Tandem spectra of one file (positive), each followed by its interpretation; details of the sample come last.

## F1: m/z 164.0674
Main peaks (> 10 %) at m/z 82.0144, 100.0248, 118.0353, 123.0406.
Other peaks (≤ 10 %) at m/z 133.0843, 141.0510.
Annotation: Likely magnesium adduct ion: MgC6H10N3O+. Confidence 0.56. Observed at 9.9 min.

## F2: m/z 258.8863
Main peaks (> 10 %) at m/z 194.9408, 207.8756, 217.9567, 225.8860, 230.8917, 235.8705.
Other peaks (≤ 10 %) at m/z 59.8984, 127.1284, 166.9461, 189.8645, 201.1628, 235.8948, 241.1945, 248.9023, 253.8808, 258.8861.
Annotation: Likely iron adduct ion: Fe2C4H5NO5+. Confidence 0.76. Observed at 10.0 min.

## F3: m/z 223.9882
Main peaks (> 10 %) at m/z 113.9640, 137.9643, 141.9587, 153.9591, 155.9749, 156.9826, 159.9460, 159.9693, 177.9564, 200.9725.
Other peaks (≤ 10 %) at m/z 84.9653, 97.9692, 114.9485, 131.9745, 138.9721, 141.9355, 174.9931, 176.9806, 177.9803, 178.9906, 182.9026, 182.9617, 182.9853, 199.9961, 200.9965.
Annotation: Likely inorganic or metal-containing ion. Confidence 0.80. Observed at 9.9 min.

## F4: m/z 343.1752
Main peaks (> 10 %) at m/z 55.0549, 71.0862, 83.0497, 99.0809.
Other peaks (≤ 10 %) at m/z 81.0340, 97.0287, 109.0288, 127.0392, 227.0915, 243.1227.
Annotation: Best ion formula, uncertain: C17H27O7+. Confidence 0.86. Observed at 10.0 min.
Peaks: 55.0549: C4H7+; 71.0862: C5H11+; 81.0340: C5H5O+; 83.0497: C5H7O+; 99.0809: C6H11O+; 127.0392: C6H7O3+; 227.0915: C11H15O5+; 243.1227: C12H19O5+

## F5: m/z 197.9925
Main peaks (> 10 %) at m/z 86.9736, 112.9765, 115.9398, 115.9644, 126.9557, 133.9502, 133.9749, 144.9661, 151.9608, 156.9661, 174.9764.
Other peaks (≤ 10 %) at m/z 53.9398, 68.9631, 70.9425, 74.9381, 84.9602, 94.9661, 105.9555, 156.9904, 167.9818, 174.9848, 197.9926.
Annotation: Likely inorganic or metal-containing ion. Confidence 0.80. Observed at 9.9 min.

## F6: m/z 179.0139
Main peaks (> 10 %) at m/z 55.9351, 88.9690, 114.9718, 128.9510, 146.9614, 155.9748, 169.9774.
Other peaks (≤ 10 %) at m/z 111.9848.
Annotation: Likely inorganic or metal-containing ion. Confidence 0.80. Observed at 10.0 min.

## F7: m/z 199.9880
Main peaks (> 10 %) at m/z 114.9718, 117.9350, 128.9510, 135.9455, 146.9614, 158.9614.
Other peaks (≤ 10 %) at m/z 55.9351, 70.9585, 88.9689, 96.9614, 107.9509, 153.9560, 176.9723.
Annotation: Likely inorganic or metal-containing ion. Confidence 0.80. Observed at 10.0 min.

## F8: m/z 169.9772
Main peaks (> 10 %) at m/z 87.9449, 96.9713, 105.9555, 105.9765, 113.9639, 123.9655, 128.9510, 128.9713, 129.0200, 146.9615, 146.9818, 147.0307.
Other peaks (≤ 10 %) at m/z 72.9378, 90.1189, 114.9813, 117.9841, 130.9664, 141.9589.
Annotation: Likely inorganic or metal-containing ion. Confidence 0.80. Observed at 9.9 min.

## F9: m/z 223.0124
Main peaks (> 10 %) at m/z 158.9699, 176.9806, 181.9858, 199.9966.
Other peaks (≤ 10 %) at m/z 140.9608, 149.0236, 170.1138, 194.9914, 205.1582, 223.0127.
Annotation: Likely metal adduct ion. Confidence 0.66. Observed at 10.0 min.

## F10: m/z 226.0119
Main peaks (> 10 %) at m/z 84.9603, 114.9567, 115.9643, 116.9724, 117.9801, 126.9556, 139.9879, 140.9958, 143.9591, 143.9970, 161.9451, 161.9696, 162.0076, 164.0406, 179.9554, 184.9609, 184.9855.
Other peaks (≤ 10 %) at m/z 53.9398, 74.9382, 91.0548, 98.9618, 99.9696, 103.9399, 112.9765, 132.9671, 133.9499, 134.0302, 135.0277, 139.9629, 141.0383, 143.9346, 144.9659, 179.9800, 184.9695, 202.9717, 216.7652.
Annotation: Likely inorganic or metal-containing ion. Confidence 0.80. Observed at 10.1 min.

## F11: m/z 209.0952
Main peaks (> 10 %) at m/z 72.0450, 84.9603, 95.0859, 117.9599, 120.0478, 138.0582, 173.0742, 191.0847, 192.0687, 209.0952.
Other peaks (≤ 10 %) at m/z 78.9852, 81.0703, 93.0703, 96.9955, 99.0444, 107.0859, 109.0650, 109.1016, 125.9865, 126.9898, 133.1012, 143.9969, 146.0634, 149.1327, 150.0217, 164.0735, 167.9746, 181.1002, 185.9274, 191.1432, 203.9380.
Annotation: Best ion formula, uncertain: C7H17N2O3S+. The call may need more than this one scan. Confidence 0.84. Observed at 10.0 min.
Peaks: 72.0450: C3H6NO+; 81.0703: C6H9+; 95.0859: C7H11+; 96.9955: CH5O3S+; 120.0478: C4H10NOS+ (loss of C3H7NO2); 138.0582: C4H12NO2S+ (loss of C3H5NO); 146.0634: C6H12NOS+ (loss of CH5NO2); 150.0217: C4H8NO3S+ (loss of C3H9N); 164.0735: C6H14NO2S+ (loss of CH3NO); 173.0742: C7H13N2OS+ (loss of 2 H2O); 181.1002: C6H17N2O2S+ (loss of CO); 191.0847: C7H15N2O2S+ (loss of H2O); 192.0687: C7H14NO3S+ (loss of NH3); 209.0952: precursor

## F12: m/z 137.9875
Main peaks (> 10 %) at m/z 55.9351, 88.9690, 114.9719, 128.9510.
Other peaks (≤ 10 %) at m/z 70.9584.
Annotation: Likely inorganic or metal-containing ion. Confidence 0.80. Observed at 10.0 min.

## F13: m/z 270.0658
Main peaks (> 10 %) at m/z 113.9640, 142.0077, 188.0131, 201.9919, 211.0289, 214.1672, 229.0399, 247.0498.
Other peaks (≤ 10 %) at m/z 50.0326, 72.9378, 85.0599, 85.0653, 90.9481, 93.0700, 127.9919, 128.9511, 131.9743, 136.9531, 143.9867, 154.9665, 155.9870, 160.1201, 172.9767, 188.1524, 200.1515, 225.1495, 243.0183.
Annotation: Low-mass fragments fit 93.0700 C7H9+, 85.0653 C5H9O+. Formula: undetermined. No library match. Observed at 9.9 min.

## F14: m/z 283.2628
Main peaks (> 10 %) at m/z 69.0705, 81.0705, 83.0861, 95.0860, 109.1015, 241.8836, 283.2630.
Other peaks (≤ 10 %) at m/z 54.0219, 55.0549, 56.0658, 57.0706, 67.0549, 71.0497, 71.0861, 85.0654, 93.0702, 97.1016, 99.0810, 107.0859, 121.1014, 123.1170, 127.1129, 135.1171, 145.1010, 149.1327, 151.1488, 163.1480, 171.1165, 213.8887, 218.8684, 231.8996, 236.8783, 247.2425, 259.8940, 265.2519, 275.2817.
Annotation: Likely formula C18H34O2 ([M+H]+, ion C18H35O2+). Confidence 0.71. Observed at 9.9 min.
Peaks: 55.0549: C4H7+; 57.0706: C4H9+; 67.0549: C5H7+; 69.0705: C5H9+; 71.0497: C4H7O+; 71.0861: C5H11+; 81.0705: C6H9+; 83.0861: C6H11+; 85.0654: C5H9O+; 93.0702: C7H9+; 95.0860: C7H11+; 97.1016: C7H13+; 99.0810: C6H11O+; 107.0859: C8H11+; 109.1015: C8H13+; 121.1014: C9H13+; 123.1170: C9H15+; 127.1129: C8H15O+; 135.1171: C10H15+; 149.1327: C11H17+; 151.1488: C11H19+; 247.2425: C18H31+ (loss of 2 H2O); 283.2630: precursor

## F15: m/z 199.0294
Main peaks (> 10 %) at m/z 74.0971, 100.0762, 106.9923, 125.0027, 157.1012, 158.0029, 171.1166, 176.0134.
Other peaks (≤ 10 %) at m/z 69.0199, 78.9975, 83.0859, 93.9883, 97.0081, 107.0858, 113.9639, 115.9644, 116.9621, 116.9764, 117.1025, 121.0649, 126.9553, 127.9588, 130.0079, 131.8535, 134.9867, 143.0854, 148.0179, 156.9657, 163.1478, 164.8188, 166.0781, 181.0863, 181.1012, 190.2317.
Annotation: Low-mass fragments fit 121.0649 C8H9O+. Formula: undetermined. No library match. Observed at 10.0 min.

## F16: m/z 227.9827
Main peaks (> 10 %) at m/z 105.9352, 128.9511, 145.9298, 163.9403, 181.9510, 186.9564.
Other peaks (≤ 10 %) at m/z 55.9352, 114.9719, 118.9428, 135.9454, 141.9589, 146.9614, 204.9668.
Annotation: Likely inorganic or metal-containing ion. Confidence 0.80. Observed at 9.9 min.

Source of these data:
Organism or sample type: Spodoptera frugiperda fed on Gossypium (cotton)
Instrument: Q Exactive
Preparation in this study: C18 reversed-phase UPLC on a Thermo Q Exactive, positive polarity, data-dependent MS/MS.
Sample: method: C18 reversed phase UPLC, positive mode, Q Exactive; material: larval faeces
Study: Massive Cotton pos gutcontent faeces
Repository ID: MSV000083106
